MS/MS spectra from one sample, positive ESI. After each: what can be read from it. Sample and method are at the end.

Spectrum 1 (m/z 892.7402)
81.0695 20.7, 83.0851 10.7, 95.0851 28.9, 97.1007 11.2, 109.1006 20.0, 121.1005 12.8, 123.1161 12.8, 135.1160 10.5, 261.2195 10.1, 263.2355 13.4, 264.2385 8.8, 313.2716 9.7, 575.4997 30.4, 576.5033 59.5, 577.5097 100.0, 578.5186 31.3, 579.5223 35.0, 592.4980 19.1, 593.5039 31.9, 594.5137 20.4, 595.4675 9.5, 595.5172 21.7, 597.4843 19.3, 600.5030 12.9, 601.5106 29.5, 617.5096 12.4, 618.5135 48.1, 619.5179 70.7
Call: Tentative composition C57H98NO6+. The spectrum may be mixed. It comes off at 837 s. Collision energy 27.
Assigned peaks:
- 617.5096 C39H69O5+
- 601.5106 C39H69O4+
- 597.4843 C39H65O4+
- 595.4675 C39H63O4+
- 575.4997 C37H67O4+
- 313.2716 C19H37O3+
- 263.2355 C18H31O+
- 261.2195 C18H29O+
- 135.1160 C10H15+
- 123.1161 C9H15+
- 121.1005 C9H13+
- 109.1006 C8H13+
- 97.1007 C7H13+
- 95.0851 C7H11+
- 83.0851 C6H11+
- 81.0695 C6H9+

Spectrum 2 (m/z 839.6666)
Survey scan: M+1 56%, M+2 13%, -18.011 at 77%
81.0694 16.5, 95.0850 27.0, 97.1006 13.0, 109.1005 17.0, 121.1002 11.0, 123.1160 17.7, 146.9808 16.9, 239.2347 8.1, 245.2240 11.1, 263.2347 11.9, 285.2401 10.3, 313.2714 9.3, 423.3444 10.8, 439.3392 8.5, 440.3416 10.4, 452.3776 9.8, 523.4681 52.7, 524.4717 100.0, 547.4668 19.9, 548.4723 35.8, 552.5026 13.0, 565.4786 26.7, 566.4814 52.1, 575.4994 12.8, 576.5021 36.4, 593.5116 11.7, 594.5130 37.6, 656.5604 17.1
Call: By mass alone: 123.1160 C9H15+, 121.1002 C9H13+, 109.1005 C8H13+, 97.1006 C7H13+, 95.0850 C7H11+, 81.0694 C6H9+. It comes off at 839 s. Collision energy 27.

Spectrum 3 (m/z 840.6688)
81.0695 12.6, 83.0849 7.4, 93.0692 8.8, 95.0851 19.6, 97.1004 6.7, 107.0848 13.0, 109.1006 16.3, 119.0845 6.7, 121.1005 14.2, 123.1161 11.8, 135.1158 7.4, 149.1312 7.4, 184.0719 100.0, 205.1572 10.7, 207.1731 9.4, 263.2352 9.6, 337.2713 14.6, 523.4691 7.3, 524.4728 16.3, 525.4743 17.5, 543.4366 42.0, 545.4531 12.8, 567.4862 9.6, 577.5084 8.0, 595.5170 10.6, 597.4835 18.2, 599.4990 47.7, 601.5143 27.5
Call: By mass alone: 135.1158 C10H15+, 123.1161 C9H15+, 121.1005 C9H13+, 109.1006 C8H13+, 107.0848 C8H11+, 97.1004 C7H13+, 95.0851 C7H11+, 93.0692 C7H9+, 83.0849 C6H11+, 81.0695 C6H9+. The spectrum may be mixed. It comes off at 839 s. Collision energy 27.

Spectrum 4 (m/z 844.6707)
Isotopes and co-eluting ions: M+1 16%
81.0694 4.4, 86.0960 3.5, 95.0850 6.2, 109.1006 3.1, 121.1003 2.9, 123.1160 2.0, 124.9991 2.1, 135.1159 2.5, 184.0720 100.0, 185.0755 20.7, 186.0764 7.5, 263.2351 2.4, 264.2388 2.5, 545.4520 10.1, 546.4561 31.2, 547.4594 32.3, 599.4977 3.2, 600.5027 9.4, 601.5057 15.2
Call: Probably PC 40:2, C48H92NO8P, as [M+H]+. The selected precursor is its M+2 isotope peak. It comes off at 839 s. Collision energy 27.

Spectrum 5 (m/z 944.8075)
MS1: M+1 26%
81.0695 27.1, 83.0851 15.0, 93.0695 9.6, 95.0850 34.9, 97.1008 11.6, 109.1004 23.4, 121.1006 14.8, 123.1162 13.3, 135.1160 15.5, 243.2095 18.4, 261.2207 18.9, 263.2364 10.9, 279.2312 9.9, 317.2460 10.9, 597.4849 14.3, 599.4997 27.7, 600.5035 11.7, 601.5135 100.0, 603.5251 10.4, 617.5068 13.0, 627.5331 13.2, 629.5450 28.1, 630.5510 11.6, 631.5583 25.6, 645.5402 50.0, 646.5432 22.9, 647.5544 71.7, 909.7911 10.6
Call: Tentative composition C59H108NO7+. It comes off at 840 s. Collision energy 27.

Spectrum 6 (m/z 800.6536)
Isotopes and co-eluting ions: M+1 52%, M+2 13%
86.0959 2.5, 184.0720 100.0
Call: Probably PC O-38:2, C46H90NO7P, as [M+H]+. It comes off at 840 s. Collision energy 27.
Assigned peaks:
- 184.0720 C5H15NO4P+

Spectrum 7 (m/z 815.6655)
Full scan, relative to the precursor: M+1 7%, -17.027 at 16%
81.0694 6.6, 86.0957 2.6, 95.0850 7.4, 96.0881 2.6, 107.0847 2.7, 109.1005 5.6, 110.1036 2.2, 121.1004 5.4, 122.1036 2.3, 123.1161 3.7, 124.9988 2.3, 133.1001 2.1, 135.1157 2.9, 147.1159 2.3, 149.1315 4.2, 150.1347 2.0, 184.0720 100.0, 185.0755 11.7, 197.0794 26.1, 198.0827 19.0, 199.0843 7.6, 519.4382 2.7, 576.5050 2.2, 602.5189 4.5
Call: A weak lead: PC O-38:3, C46H88NO7P, [M+NH4]+. This ion alone may not settle the call. It comes off at 841 s. Collision energy 27.
Assigned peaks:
- 197.0794 C10H13O4+
- 184.0720 C5H15NO4P+
- 149.1315 C11H17+
- 121.1004 C9H13+
- 109.1005 C8H13+
- 95.0850 C7H11+
- 81.0694 C6H9+

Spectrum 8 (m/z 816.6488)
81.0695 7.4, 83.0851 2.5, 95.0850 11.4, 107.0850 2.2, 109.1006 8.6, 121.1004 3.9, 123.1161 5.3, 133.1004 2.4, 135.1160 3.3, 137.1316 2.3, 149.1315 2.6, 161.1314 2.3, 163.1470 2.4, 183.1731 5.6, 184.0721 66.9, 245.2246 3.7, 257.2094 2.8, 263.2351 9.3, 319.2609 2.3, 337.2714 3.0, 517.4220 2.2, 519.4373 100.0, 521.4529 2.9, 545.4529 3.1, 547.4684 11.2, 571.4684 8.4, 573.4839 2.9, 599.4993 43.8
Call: Probably PC 38:1, C46H90NO8P, as [M+H]+. This scan alone may not settle the call. The spectrum may be mixed. It comes off at 842 s. Collision energy 27.
Assigned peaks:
- 547.4684 C35H63O4+
- 519.4373 C33H59O4+
- 263.2351 C18H31O+
- 184.0721 C5H15NO4P+
- 183.1731 C12H23O+
- 123.1161 C9H15+
- 109.1006 C8H13+
- 95.0850 C7H11+
- 81.0695 C6H9+

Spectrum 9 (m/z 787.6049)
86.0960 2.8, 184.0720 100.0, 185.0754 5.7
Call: The ion is C44H85NO8P+. The selected precursor is its M+1 isotope peak. The spectrum may be mixed. It comes off at 843 s. Collision energy 27.

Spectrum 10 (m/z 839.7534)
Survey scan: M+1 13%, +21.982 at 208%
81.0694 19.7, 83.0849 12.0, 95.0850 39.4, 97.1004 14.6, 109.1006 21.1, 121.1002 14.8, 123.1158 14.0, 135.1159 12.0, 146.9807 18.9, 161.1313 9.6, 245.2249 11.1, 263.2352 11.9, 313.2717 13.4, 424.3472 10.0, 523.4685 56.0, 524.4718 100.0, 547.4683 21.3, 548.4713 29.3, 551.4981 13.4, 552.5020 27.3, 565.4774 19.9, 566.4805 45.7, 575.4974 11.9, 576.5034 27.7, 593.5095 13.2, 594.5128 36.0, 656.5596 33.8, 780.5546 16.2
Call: The ion is C51H100NO7+. Class: Glycerolipids. The selected precursor is its M+1 isotope peak. It comes off at 843 s. Collision energy 27.

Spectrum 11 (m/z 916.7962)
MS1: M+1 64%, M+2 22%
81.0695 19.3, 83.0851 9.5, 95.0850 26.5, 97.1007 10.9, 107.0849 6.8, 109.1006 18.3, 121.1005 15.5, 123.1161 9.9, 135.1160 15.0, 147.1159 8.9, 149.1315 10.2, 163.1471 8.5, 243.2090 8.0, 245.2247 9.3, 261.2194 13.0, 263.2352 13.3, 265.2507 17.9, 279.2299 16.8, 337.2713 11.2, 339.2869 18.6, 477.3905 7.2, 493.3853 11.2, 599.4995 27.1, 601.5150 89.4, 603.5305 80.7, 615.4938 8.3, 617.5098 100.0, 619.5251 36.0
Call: Tentative composition C57H106NO7+. It comes off at 844 s. Collision energy 27.
Assigned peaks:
- 619.5251 C39H71O5+
- 617.5098 C39H69O5+
- 615.4938 C39H67O5+
- 603.5305 C39H71O4+
- 601.5150 C39H69O4+
- 599.4995 C39H67O4+
- 493.3853 C30H53O5+
- 477.3905 C30H53O4+
- 339.2869 C21H39O3+
- 337.2713 C21H37O3+
- 279.2299 C18H31O2+
- 265.2507 C18H33O+
- 263.2352 C18H31O+
- 261.2194 C18H29O+
- 245.2247 C18H29+
- 243.2090 C18H27+
- 163.1471 C12H19+
- 149.1315 C11H17+
- 147.1159 C11H15+
- 135.1160 C10H15+
- 123.1161 C9H15+
- 121.1005 C9H13+
- 109.1006 C8H13+
- 107.0849 C8H11+
- 97.1007 C7H13+
- 95.0850 C7H11+
- 83.0851 C6H11+
- 81.0695 C6H9+

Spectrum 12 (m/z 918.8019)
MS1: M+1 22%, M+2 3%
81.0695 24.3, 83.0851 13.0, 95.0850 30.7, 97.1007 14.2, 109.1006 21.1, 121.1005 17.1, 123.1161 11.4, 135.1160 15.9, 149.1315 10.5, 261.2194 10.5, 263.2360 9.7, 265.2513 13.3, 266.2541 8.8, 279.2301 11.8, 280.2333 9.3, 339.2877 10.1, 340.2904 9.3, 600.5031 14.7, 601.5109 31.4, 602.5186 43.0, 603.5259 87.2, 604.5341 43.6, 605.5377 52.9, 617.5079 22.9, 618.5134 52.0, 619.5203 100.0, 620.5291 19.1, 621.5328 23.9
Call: The ion is C57H106NO7+. The selected precursor is its M+2 isotope peak. It comes off at 844 s. Collision energy 27.

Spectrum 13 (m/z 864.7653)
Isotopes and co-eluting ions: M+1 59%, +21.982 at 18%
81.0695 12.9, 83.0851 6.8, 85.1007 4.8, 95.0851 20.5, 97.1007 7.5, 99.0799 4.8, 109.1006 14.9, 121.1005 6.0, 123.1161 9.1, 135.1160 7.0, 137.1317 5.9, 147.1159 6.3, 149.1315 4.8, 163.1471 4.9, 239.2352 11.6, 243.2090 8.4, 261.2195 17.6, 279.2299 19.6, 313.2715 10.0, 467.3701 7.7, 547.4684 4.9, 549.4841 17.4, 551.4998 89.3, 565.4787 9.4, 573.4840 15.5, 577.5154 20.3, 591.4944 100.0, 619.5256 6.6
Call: Tentative composition C53H102NO7+. It comes off at 844 s. Collision energy 27.
Assigned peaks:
- 619.5256 C39H71O5+
- 591.4944 C37H67O5+
- 577.5154 C37H69O4+
- 565.4787 C35H65O5+
- 551.4998 C35H67O4+
- 549.4841 C35H65O4+
- 547.4684 C35H63O4+
- 467.3701 C28H51O5+
- 313.2715 C19H37O3+
- 279.2299 C18H31O2+
- 261.2195 C18H29O+
- 243.2090 C18H27+
- 239.2352 C16H31O+
- 163.1471 C12H19+
- 149.1315 C11H17+
- 147.1159 C11H15+
- 137.1317 C10H17+
- 135.1160 C10H15+
- 123.1161 C9H15+
- 121.1005 C9H13+
- 109.1006 C8H13+
- 99.0799 C6H11O+
- 97.1007 C7H13+
- 95.0851 C7H11+
- 85.1007 C6H13+
- 83.0851 C6H11+
- 81.0695 C6H9+

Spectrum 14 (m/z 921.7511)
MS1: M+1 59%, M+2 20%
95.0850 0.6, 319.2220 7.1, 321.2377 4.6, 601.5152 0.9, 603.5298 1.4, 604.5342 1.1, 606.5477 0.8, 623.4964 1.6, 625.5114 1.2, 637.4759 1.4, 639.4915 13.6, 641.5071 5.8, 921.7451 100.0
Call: Tentative composition C57H102NaO7+. It comes off at 844 s. Collision energy 27.
Assigned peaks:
- 921.7451 precursor
- 637.4759 C39H66NaO5+
- 321.2377 C18H34NaO3+
- 319.2220 C18H32NaO3+
- 95.0850 C7H11+

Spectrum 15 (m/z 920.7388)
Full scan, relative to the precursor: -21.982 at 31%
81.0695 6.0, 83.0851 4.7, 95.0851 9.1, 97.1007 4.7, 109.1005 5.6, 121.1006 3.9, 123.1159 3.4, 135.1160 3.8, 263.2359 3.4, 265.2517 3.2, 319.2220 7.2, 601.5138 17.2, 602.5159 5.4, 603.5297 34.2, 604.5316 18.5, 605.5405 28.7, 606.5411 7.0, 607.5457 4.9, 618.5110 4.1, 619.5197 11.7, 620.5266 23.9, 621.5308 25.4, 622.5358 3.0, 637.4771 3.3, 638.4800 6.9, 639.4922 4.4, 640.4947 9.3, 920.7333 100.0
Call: Tentative composition C57H100NaO7+. It comes off at 845 s. Collision energy 27.

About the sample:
Source: Helicoverpa armigera
MS platform: Thermo Fusion Tribrid Orbitrap
Run details: material: whole larvae; treatment: artificial diet with rCanPI-7 protease inhibitor; time: early response (0.5-6 h); medium: artificial diet; method: positive mode; chromatography: Reversed phase; ACQUITY UPLC HSS T3 (100 x 2.1mm,1.8um)
Dataset: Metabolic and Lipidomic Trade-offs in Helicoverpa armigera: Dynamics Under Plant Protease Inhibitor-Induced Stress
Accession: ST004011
